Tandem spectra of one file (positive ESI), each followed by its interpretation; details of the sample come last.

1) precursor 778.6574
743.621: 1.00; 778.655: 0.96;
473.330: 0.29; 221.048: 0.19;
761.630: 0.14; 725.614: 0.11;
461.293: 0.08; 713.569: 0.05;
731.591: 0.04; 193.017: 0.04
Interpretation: Losses from the precursor: NH3 to 761.630, H2O + NH3 to 743.621. No formula scored well. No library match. RT 617 s.

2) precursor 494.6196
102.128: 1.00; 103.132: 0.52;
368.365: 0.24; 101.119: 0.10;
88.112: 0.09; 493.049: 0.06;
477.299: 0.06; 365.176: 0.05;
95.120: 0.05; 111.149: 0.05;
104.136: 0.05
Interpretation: Low-mass fragments fit 102.128 C6H16N+, 88.112 C5H14N+. No formula scored well. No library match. RT 321 s.

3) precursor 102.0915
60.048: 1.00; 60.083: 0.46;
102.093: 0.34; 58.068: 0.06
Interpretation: Tentative composition C5H12NO+. RT 403 s.

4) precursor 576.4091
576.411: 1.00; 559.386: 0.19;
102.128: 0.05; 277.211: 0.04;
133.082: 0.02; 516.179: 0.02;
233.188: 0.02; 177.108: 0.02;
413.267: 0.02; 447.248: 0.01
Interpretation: Tentative composition C30H58NO9+. This spectrum alone may not be enough to confirm it. RT 1037 s.
Assigned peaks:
- 576.411 = C30H58NO9+ (precursor)
- 559.386 = C30H55O9+

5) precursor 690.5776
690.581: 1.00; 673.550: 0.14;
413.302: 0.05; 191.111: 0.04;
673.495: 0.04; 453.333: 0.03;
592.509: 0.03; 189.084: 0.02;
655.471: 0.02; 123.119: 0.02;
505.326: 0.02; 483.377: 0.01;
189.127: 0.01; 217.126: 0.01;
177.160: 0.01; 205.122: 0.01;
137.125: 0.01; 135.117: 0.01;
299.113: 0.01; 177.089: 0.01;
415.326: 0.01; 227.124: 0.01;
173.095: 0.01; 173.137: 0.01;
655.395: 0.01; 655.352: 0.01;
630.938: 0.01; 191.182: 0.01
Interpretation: Losses from the precursor: NH3 to 673.550. Low-mass fragments fit 135.117 C10H15+. No formula scored well. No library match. RT 570 s.

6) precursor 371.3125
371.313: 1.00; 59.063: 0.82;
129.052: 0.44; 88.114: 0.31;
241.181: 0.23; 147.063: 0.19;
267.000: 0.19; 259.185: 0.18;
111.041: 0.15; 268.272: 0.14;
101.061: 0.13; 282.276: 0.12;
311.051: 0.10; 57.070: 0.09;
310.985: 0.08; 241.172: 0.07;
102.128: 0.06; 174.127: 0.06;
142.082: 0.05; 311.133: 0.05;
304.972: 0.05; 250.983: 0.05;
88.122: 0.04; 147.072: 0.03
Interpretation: Ion formula C22H43O4+; adduct and structure open. This scan alone may not settle the call. RT 578 s.

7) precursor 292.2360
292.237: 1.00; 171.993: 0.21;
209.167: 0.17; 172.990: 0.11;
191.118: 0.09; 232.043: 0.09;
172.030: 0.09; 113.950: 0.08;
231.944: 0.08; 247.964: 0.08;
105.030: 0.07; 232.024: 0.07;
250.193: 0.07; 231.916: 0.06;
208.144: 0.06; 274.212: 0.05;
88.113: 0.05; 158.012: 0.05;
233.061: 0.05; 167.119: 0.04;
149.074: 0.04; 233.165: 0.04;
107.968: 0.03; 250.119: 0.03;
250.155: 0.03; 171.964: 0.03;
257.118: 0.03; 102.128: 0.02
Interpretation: Losses from the precursor: C3H9N to 233.165. Low-mass fragments fit 102.128 C6H16N+, 88.113 C5H14N+. No formula scored well. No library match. RT 790 s.

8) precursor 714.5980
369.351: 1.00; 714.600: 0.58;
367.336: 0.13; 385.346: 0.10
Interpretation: Formula candidates: C45H80NO5+, score 0.42; C40H80N3O7+, score 0.24. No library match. RT 601 s.

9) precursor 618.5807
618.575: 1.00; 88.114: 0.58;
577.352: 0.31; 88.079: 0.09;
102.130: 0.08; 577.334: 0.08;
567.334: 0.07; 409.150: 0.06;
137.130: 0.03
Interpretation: Ion formula C38H77NNaO3+; adduct and structure open. Another ion of the same compound would help confirm this. RT 491 s.

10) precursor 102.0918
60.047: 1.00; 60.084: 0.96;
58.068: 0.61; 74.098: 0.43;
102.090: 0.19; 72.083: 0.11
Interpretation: Tentative composition C5H12NO+. RT 982 s.

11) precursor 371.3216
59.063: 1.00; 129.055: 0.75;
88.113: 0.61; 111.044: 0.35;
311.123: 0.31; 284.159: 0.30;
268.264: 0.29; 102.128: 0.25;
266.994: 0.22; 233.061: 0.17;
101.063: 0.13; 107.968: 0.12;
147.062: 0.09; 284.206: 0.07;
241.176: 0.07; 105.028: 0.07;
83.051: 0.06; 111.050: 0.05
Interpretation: Low-mass fragments fit 102.128 C6H16N+, 88.113 C5H14N+. No formula scored well. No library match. RT 774 s.

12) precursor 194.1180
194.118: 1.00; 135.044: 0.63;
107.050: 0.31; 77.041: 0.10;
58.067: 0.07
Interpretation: [M]+ of C11H16NO2; a weak lead is (4-carboxyphenyl)methyl-trimethylazanium, C[N+](C)(C)Cc1ccc(C(=O)O)cc1 or something close to it. RT 257 s.
Ranked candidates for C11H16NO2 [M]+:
- (4-carboxyphenyl)methyl-trimethylazanium, C[N+](C)(C)Cc1ccc(C(=O)O)cc1 0.34
- (3-carboxyphenyl)methyl-trimethylazanium, C[N+](C)(C)Cc1cccc(C(=O)O)c1 0.06
- other 0.60
Assigned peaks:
- 194.118 = C11H16NO2+ (precursor)
- 135.044 = C8H7O2+
- 107.050 = C7H7O+

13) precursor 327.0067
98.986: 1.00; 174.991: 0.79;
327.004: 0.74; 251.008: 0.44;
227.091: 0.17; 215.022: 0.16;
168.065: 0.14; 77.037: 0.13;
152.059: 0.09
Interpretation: [M+H]+ of C9H18Cl3O4P; best candidate, uncertain: Tris(1-chloro-2-propyl)phosphate, CC(CCl)OP(=O)(OC(C)CCl)OC(C)CCl. RT 391 s.

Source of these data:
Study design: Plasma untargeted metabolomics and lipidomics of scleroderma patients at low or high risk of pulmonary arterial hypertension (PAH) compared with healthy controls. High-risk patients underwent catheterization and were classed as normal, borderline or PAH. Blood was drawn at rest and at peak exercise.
Material: lipid standards
Run type: standard
Method: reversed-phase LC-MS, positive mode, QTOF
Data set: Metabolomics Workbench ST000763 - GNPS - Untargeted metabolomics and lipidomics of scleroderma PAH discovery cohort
